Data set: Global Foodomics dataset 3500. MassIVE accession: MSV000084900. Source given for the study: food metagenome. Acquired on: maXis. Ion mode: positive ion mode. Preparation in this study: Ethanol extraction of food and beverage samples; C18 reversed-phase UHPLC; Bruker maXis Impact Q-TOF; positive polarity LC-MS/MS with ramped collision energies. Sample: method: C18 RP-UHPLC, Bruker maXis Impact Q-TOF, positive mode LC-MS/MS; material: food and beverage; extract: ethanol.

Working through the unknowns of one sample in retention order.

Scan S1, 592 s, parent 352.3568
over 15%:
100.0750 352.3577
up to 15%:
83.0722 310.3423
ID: Tentative composition C23H46NO+. Confidence 0.51.
Peak assignments: 100.0750 C5H10NO+ | 352.3577 precursor

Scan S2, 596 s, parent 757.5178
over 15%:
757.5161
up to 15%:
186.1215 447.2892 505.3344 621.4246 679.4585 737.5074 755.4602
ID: Tentative composition C43H75NaO7P+. Another ion of the same compound would help confirm this.

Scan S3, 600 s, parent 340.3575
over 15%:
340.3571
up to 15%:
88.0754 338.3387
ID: C22H46NO+; most likely C22H45NO as [M+H]+. No structure assigned. Confidence 0.93.
Possible structures for C22H45NO [M+H]+ (probability): 15% 4-octadecylmorpholine, CCCCCCCCCCCCCCCCCCN1CCOCC1 | 4% N-octadecylbutanamide, CCCCCCCCCCCCCCCCCCNC(=O)CCC | 81% none of these
Peak assignments: 88.0754 C4H10NO+ | 340.3571 precursor

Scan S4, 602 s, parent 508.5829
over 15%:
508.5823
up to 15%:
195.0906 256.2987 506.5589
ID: Tentative composition C35H74N+. A better scan would help confirm this.

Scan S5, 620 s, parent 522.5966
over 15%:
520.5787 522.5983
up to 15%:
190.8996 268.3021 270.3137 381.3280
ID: Ion formula C36H76N+; adduct and structure open.

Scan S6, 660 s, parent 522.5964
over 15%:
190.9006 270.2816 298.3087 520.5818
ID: Ion formula C36H76N+; adduct and structure open.

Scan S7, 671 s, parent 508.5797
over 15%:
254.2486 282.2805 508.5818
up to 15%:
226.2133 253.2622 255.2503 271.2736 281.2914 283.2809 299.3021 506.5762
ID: Tentative composition C35H74N+. A better scan would help confirm this.

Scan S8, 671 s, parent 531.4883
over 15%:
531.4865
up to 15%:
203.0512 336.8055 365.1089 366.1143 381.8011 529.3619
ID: Tentative composition C32H64N2NaO2+. Another ion of the same compound would help confirm this.

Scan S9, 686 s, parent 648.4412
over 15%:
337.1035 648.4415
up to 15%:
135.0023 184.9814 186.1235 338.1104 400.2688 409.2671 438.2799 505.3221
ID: Tentative composition C39H63NNaO3S+. A better scan would help confirm this.

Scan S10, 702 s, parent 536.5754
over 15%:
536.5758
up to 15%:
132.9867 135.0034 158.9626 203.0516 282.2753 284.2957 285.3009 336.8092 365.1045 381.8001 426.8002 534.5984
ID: Ion formula C36H74NO+; adduct and structure open. A better scan would help confirm this.

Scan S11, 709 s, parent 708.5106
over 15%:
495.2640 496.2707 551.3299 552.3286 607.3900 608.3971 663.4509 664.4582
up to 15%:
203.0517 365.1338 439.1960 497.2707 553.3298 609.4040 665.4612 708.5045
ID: Losses from the precursor: C2H7N to 663.4509. Ranked ion formulas (unconfirmed): C44H71NO4P+ 0.11.

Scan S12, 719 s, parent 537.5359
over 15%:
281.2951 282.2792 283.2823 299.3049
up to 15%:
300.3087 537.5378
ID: Tentatively N-[2-(hexadecanoylamino)ethyl]hexadecanamide, CCCCCCCCCCCCCCCC(=O)NCCNC(=O)CCCCCCCCCCCCCCC or a related isomer (C34H68N2O2, [M+H]+). Likely class: Fatty Acyls. Confidence 0.68.
Possible structures for C34H68N2O2 [M+H]+ (probability): 68% N-[2-(hexadecanoylamino)ethyl]hexadecanamide, CCCCCCCCCCCCCCCC(=O)NCCNC(=O)CCCCCCCCCCCCCCC | 32% none of these
Peak assignments: 281.2951 C18H37N2+ | 282.2792 C18H36NO+ | 299.3049 C18H39N2O+ | 537.5378 precursor

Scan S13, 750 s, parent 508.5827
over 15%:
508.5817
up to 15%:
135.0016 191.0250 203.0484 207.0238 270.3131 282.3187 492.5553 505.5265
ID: Tentative composition C35H74N+. A better scan would help confirm this.

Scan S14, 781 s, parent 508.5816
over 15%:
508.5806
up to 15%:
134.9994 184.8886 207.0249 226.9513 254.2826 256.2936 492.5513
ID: Ion formula C35H74N+; adduct and structure open. A better scan would help confirm this.

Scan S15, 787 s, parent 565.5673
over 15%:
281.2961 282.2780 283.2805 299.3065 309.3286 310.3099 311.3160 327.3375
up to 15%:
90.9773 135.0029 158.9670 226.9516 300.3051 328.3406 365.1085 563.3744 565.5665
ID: [M+H]+ of C36H72N2O2; probably N-[2-(hexadecanoylamino)ethyl]octadecanamide, CCCCCCCCCCCCCCCCCC(=O)NCCNC(=O)CCCCCCCCCCCCCCC or a near isomer. A better scan would help confirm this. Confidence 0.71.
Possible structures for C36H72N2O2 [M+H]+ (probability): 71% N-[2-(hexadecanoylamino)ethyl]octadecanamide, CCCCCCCCCCCCCCCCCC(=O)NCCNC(=O)CCCCCCCCCCCCCCC | 29% none of these
Peak assignments: 282.2780 C18H36NO+ | 299.3065 C18H39N2O+ | 310.3099 C20H40NO+ | 327.3375 C20H43N2O+ | 565.5665 precursor
